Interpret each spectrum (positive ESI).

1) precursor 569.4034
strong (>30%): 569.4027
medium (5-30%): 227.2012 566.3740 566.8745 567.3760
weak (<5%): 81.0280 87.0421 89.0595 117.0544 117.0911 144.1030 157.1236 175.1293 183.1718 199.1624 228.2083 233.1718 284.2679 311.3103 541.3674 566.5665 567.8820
Ion formula probably C30H58NaO8+. A better scan would help confirm this. Elutes at 8.6 min.

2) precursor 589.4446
strong (>30%): 115.1112 [C7H15O+] 117.0901 [C6H13O2+] 173.1541 [C10H21O2+] 175.1337 [C9H19O3+] 227.2006 [C14H27O2+]
medium (5-30%): 101.0962 [C6H13O+] 116.1168 135.1040 137.1130 161.1305 174.1453 177.1136 181.1166 231.1970 233.1781 283.2660 311.2891 312.2460 [C22H32O+•] 339.3329 353.2246 586.4163 587.4091
Ion formula probably C36H61O6+. A better scan would help confirm this. Confidence 0.85. Elutes at 8.6 min.

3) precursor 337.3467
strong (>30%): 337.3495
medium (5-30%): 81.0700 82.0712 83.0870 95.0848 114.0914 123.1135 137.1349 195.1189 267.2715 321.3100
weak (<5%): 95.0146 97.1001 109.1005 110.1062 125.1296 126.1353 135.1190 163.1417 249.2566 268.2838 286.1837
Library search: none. No formula scored well. Small ions: 109.1005 C8H13+, 95.0848 C7H11+, 81.0700 C6H9+. Elutes at 8.6 min.

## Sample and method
Sample origin: Homo sapiens
Mass spectrometer: maXis impact HD
Material: stool (fecal swab)
Extract: 90% ethanol-water
Method: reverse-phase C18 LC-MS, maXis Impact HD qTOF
Study: American Gut Phase 1 - Metabolomics
MassIVE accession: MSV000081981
